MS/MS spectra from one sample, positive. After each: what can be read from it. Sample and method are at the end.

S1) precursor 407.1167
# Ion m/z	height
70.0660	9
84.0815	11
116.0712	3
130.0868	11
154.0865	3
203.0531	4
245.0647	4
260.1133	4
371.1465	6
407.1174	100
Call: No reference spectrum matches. Formula: undetermined. Losses from the precursor: C6H10O5 to 245.0647. Small ions: 130.0868 C6H12NO2+, 116.0712 C5H10NO2+, 84.0815 C5H10N+. Often a marker: 84.0815 (lysine or pipecolate immonium); isomers are possible. Eluted at 55 s.

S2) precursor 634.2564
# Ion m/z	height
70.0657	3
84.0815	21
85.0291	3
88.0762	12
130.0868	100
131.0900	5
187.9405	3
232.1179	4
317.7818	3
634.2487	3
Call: [M+H]+ of C24H43NO18; probably OCC1CNCC(O)C1OC1OC(CO)C(OC2OC(CO)C(OC3OC(CO)C(O)C(O)C3O)C(O)C2O)C(O)C1O or a near isomer. Eluted at 56 s.
Ranked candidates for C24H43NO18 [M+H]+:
  OCC1CNCC(O)C1OC1OC(CO)C(OC2OC(CO)C(OC3OC(CO)C(O)C(O)C3O)C(O)C2O)C(O)C1O (0.70)
  other (0.30)
Peak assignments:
  84.0815: C5H10N+
  88.0762: C4H10NO+
  130.0868: C6H12NO2+

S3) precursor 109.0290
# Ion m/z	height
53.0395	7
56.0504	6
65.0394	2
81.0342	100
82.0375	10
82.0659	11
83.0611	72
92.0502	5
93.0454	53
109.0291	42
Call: Best ion formula, uncertain: C6H5O2+. This ion alone may not settle the call. Eluted at 58 s.

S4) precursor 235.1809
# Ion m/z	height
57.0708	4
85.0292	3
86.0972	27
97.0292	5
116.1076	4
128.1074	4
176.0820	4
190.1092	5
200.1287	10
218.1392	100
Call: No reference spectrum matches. Formula: undetermined. Small ions: 86.0972 C5H12N+. Often a marker: 86.0972 (leucine or isoleucine immonium); isomers are possible. Eluted at 59 s.

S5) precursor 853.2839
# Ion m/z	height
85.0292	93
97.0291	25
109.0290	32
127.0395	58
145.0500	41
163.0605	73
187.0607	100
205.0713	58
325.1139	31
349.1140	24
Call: Best ion formula, uncertain: C32H53O26+. Eluted at 59 s.
Peak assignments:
  85.0292: C4H5O2+
  97.0291: C5H5O2+
  109.0290: C6H5O2+
  127.0395: C6H7O3+
  145.0500: C6H9O4+
  163.0605: C6H11O5+
  187.0607: C8H11O5+
  205.0713: C8H13O6+
  325.1139: C12H21O10+
  349.1140: C14H21O10+

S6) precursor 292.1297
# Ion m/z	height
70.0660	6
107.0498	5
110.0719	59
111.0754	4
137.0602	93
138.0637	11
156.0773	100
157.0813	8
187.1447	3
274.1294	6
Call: [M+H]+ of C14H17N3O4; probably COc1cc(CNC(Cc2cnc[nH]2)C(=O)O)ccc1O or a near isomer. Class: Carboxylic acids and derivatives. Eluted at 63 s.
Ranked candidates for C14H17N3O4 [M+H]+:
  COc1cc(CNC(Cc2cnc[nH]2)C(=O)O)ccc1O (0.11)
  other (0.89)
Peak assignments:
  70.0660: C4H8N+
  107.0498: C7H7O+
  110.0719: C5H8N3+
  137.0602: C8H9O2+
  156.0773: C6H10N3O2+

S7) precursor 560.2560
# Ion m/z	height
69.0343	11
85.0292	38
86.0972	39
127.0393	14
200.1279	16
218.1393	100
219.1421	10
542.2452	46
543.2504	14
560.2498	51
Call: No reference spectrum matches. Ranked ion formulas (unconfirmed): C35H34N3O4+ (82% of fragment height). Small ions: 127.0393 C6H7O3+, 86.0972 C5H12N+, 85.0292 C4H5O2+, 69.0343 C4H5O+. Often a marker: 86.0972 (leucine or isoleucine immonium); isomers are possible. Eluted at 67 s.

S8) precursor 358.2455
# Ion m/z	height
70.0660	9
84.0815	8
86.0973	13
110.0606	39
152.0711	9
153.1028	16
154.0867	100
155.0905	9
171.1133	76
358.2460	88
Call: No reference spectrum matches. Ranked ion formulas (unconfirmed): C16H32N5O4+ (88% of fragment height). If right, neutral C16H31N5O4, [M+H]+. If C16H32N5O4+: fragment formulas: 171.1133 C8H15N2O2+, 154.0867 C8H12NO2+, 153.1028 C8H13N2O+, 152.0711 C8H10NO2+, 110.0606 C6H8NO+, 86.0973 C5H12N+, 84.0815 C5H10N+, 70.0660 C4H8N+. Eluted at 68 s.

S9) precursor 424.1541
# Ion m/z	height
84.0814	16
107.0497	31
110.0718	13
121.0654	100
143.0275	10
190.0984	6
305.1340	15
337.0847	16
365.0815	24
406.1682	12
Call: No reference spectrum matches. Formula: undetermined. Losses from the precursor: C3H9N to 365.0815. Small ions: 121.0654 C8H9O+, 110.0718 C5H8N3+, 107.0497 C7H7O+, 84.0814 C5H10N+. Often a marker: 84.0814 (lysine or pipecolate immonium); isomers are possible. Eluted at 69 s.

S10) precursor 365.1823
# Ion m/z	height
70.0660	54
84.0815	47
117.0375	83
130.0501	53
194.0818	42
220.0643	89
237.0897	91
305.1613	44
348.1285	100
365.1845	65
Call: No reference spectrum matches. Formula: undetermined. Losses from the precursor: C2H4O2 to 305.1613. Small ions: 130.0501 C5H8NO3+, 84.0815 C5H10N+, 70.0660 C4H8N+. Often a marker: 84.0815 (lysine or pipecolate immonium), 70.0660 (proline immonium); isomers are possible. Eluted at 69 s.

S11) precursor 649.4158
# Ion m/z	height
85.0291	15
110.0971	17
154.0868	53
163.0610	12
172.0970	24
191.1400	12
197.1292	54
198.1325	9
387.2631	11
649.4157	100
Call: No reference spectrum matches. Formula: undetermined. Small ions: 163.0610 C6H11O5+, 154.0868 C8H12NO2+, 110.0971 C7H12N+, 85.0291 C4H5O2+. Often a marker: 163.0610 (hexose oxonium); isomers are possible. Eluted at 74 s.

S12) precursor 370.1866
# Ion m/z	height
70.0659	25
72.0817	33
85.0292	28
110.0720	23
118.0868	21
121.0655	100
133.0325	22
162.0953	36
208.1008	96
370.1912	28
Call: Best ion formula, uncertain: C18H28NO7+. Eluted at 75 s.
Peak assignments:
  70.0659: C4H8N+
  72.0817: C4H10N+
  85.0292: C4H5O2+
  118.0868: C5H12NO2+
  121.0655: C8H9O+
  370.1912: C18H28NO7+ precursor

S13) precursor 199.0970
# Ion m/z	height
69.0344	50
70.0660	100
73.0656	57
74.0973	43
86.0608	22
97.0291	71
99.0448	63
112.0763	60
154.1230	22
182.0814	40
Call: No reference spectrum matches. Formula: undetermined. Small ions: 99.0448 C5H7O2+, 97.0291 C5H5O2+, 73.0656 C4H9O+, 70.0660 C4H8N+, 69.0344 C4H5O+. Often a marker: 70.0660 (proline immonium); isomers are possible. Eluted at 76 s.

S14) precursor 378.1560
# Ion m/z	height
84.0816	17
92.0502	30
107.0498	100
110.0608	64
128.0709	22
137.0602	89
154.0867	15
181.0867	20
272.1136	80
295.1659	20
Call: Likely formula C19H23NO7 ([M+H]+, ion C19H24NO7+). Eluted at 76 s.
Peak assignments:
  84.0816: C5H10N+
  92.0502: C6H6N+
  107.0498: C7H7O+
  110.0608: C6H8NO+
  128.0709: C6H10NO2+
  137.0602: C8H9O2+
  154.0867: C8H12NO2+
  181.0867: C10H13O3+
  272.1136: C12H18NO6+

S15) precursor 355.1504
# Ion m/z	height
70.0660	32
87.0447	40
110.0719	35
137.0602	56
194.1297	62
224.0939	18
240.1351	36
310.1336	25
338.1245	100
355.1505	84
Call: Best ion formula, uncertain: C16H23N2O7+. Eluted at 77 s.
Peak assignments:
  70.0660: C4H8N+
  87.0447: C4H7O2+
  137.0602: C8H9O2+
  224.0939: C11H14NO4+
  338.1245: C16H20NO7+ loss of NH3
  355.1505: C16H23N2O7+ precursor

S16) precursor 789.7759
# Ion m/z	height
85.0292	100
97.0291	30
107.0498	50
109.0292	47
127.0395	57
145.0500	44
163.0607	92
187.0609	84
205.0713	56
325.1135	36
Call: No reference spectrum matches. Formula: undetermined. Small ions: 163.0607 C6H11O5+, 127.0395 C6H7O3+, 109.0292 C6H5O2+, 107.0498 C7H7O+, 97.0291 C5H5O2+, 85.0292 C4H5O2+. Often a marker: 163.0607 (hexose oxonium); isomers are possible. Eluted at 77 s.

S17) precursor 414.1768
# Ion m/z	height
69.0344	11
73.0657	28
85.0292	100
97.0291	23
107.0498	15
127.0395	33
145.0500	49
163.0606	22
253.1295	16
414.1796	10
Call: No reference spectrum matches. Ranked ion formulas (unconfirmed): C19H28NO9+ (85% of fragment height). If C19H28NO9+: fragment formulas: 253.1295 C10H21O7+, 163.0606 C6H11O5+, 145.0500 C6H9O4+, 127.0395 C6H7O3+, 107.0498 C7H7O+, 97.0291 C5H5O2+, 85.0292 C4H5O2+, 73.0657 C4H9O+, 69.0344 C4H5O+. Eluted at 78 s.

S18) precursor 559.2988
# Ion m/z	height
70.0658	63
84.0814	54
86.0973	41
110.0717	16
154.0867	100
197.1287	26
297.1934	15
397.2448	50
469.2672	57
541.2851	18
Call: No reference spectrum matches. Formula: undetermined. Small ions: 154.0867 C8H12NO2+, 110.0717 C5H8N3+, 86.0973 C5H12N+, 84.0814 C5H10N+, 70.0658 C4H8N+. Often a marker: 110.0717 (histidine immonium), 86.0973 (leucine or isoleucine immonium), 84.0814 (lysine or pipecolate immonium); isomers are possible. Eluted at 80 s.

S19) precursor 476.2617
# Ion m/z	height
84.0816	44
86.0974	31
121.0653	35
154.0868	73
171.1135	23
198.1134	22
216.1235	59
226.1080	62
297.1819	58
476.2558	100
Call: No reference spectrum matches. Formula: undetermined. Small ions: 171.1135 C8H15N2O2+, 154.0868 C8H12NO2+, 121.0653 C8H9O+, 86.0974 C5H12N+, 84.0816 C5H10N+. Often a marker: 86.0974 (leucine or isoleucine immonium), 84.0816 (lysine or pipecolate immonium); isomers are possible. Eluted at 83 s.

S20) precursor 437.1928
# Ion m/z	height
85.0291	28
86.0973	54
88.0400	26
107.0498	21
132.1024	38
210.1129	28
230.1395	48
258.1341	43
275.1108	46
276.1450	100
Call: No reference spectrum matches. Formula: undetermined. Small ions: 132.1024 C6H14NO2+, 107.0498 C7H7O+, 88.0400 C3H6NO2+, 86.0973 C5H12N+, 85.0291 C4H5O2+. Often a marker: 86.0973 (leucine or isoleucine immonium); isomers are possible. Eluted at 83 s.

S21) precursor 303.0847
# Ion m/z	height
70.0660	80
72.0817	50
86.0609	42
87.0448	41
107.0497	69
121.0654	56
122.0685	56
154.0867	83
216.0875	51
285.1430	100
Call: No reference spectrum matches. Formula: undetermined. Small ions: 154.0867 C8H12NO2+, 121.0654 C8H9O+, 107.0497 C7H7O+, 87.0448 C4H7O2+, 86.0609 C4H8NO+, 70.0660 C4H8N+. Often a marker: 70.0660 (proline immonium); isomers are possible. Eluted at 84 s.

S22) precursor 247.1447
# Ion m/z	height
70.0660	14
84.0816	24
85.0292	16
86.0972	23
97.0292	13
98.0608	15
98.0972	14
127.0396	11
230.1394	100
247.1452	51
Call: Composition C14H19N2O2+; not identified further. This scan alone may not settle the call. Eluted at 85 s.
Peak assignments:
  70.0660: C4H8N+
  84.0816: C5H10N+
  85.0292: C4H5O2+
  86.0972: C5H12N+
  97.0292: C5H5O2+
  98.0608: C5H8NO+
  98.0972: C6H12N+
  247.1452: C14H19N2O2+ precursor

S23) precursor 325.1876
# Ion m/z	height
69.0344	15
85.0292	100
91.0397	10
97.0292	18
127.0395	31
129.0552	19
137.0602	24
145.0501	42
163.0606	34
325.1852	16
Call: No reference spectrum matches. Formula: undetermined. Small ions: 97.0292 C5H5O2+, 91.0397 C3H7O3+, 85.0292 C4H5O2+, 69.0344 C4H5O+. Eluted at 85 s.

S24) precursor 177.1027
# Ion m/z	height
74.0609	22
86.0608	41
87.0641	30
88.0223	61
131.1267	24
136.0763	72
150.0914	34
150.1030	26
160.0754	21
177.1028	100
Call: Best ion formula, uncertain: C10H13N2O+. Eluted at 85 s.
Peak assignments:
  74.0609: C3H8NO+
  86.0608: C4H8NO+ loss of C6H5N
  136.0763: C8H10NO+ loss of C2H3N
  150.0914: C9H12NO+ loss of HCN
  177.1028: C10H13N2O+ precursor

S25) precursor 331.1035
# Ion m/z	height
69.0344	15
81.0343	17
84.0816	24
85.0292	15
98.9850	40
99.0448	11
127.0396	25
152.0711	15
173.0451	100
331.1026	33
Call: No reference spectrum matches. Formula: undetermined. Small ions: 152.0711 C8H10NO2+, 127.0396 C6H7O3+, 99.0448 C5H7O2+, 85.0292 C4H5O2+, 84.0816 C5H10N+, 81.0343 C5H5O+. Often a marker: 84.0816 (lysine or pipecolate immonium); isomers are possible. Eluted at 88 s.

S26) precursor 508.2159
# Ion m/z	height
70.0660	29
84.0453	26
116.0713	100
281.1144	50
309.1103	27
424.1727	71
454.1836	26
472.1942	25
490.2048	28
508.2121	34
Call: Likely formula C20H33N3O12 ([M+H]+, ion C20H34N3O12+). Eluted at 88 s.
Ranked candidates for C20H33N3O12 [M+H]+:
  CC(O)C(NCC(=O)C(O)C(O)C(O)CO)C(=O)NC(CCC(=O)O)C(=O)N1CCCC1C(=O)O (in silico) (0.05)
  CC(O)C(NC(=O)C(CCC(=O)O)NCC(=O)C(O)C(O)C(O)CO)C(=O)N1CCCC1C(=O)O (in silico) (0.05)
  other (0.90)
Peak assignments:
  70.0660: C4H8N+
  84.0453: C4H6NO+
  116.0713: C5H10NO2+
  281.1144: C13H17N2O5+
  424.1727: C19H26N3O8+ loss of CH8O4
  454.1836: C20H28N3O9+ loss of 3 H2O
  472.1942: C20H30N3O10+ loss of 2 H2O
  490.2048: C20H32N3O11+ loss of H2O
  508.2121: C20H34N3O12+ precursor

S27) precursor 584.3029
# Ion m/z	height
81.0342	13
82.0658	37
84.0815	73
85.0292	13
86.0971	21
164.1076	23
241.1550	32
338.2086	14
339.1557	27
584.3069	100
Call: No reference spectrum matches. Formula: undetermined. Small ions: 164.1076 C10H14NO+, 86.0971 C5H12N+, 85.0292 C4H5O2+, 84.0815 C5H10N+, 82.0658 C5H8N+, 81.0342 C5H5O+. Often a marker: 86.0971 (leucine or isoleucine immonium), 84.0815 (lysine or pipecolate immonium); isomers are possible. Eluted at 89 s.

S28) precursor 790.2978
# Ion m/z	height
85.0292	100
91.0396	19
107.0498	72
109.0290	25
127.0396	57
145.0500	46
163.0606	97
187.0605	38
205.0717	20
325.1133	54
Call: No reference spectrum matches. Formula: undetermined. Small ions: 127.0396 C6H7O3+, 109.0290 C6H5O2+, 107.0498 C7H7O+, 91.0396 C3H7O3+, 85.0292 C4H5O2+. Eluted at 89 s.

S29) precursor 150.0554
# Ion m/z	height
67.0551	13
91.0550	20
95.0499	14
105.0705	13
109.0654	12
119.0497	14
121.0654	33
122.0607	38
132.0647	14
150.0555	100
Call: Best ion formula, uncertain: C8H8NO2+. Eluted at 91 s.

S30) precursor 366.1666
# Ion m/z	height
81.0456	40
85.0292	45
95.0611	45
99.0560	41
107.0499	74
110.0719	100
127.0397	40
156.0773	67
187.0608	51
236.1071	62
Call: Best ion formula, uncertain: C17H24N3O6+. Eluted at 92 s.
Peak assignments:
  81.0456: C4H5N2+
  85.0292: C4H5O2+
  95.0611: C5H7N2+
  99.0560: C4H7N2O+
  107.0499: C7H7O+
  110.0719: C5H8N3+
  127.0397: C6H7O3+
  156.0773: C6H10N3O2+
  187.0608: C8H11O5+

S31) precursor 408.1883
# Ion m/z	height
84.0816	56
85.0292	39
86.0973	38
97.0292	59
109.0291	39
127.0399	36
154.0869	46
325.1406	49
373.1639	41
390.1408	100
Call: Best ion formula, uncertain: C17H30NO10+. This scan alone may not settle the call. Eluted at 92 s.
Peak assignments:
  85.0292: C4H5O2+
  97.0292: C5H5O2+
  109.0291: C6H5O2+
  127.0399: C6H7O3+
  154.0869: C8H12NO2+

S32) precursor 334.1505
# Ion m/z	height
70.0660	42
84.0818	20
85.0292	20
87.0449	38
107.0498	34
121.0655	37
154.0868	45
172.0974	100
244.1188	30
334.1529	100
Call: Likely formula C14H23NO8 ([M+H]+, ion C14H24NO8+). Eluted at 92 s.
Peak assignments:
  70.0660: C4H8N+
  84.0818: C5H10N+
  85.0292: C4H5O2+
  87.0449: C4H7O2+
  107.0498: C7H7O+
  121.0655: C8H9O+
  154.0868: C8H12NO2+
  172.0974: C8H14NO3+
  244.1188: C11H18NO5+ loss of C3H6O3
  334.1529: C14H24NO8+ precursor

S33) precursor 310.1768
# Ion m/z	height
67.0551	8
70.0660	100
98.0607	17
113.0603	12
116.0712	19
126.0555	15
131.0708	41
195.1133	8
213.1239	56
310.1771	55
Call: Tentatively Pro-Pro-Pro, O=C(O)C1CCCN1C(=O)C1CCCN1C(=O)C1CCCN1 or a related isomer (C15H23N3O4, [M+H]+). Class: Polypeptides. Eluted at 97 s.
Ranked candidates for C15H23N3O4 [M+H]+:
  Pro-Pro-Pro, O=C(O)C1CCCN1C(=O)C1CCCN1C(=O)C1CCCN1 (0.54)
  other (0.46)
Peak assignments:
  67.0551: C5H7+
  70.0660: C4H8N+
  98.0607: C5H8NO+
  113.0603: C6H9O2+
  116.0712: C5H10NO2+
  126.0555: C6H8NO2+
  131.0708: C6H11O3+
  195.1133: C10H15N2O2+
  213.1239: C10H17N2O3+ loss of C5H7NO
  310.1771: C15H24N3O4+ precursor

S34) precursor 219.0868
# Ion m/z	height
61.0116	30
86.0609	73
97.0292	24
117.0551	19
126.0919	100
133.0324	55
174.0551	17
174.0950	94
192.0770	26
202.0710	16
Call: Composition C9H15O6+; not identified further. This ion alone may not settle the call. Some main peaks are unassigned, so the spectrum may be mixed. Eluted at 97 s.

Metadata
Source: Cyrtopodium glutiniferum
MS platform: Q Exactive Plus
Preparation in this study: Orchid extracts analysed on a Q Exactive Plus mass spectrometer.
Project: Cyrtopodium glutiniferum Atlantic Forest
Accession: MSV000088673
